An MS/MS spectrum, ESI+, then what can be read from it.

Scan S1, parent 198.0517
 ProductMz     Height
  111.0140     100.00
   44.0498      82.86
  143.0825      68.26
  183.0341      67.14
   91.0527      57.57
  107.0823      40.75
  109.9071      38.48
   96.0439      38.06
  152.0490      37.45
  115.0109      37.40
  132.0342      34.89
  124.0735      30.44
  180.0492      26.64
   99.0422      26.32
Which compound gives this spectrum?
Low-mass fragments fit 44.0498 C2H6N+.

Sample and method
Species: Homo sapiens
Instrument: 6545 Q-TOF LC/MS
Study: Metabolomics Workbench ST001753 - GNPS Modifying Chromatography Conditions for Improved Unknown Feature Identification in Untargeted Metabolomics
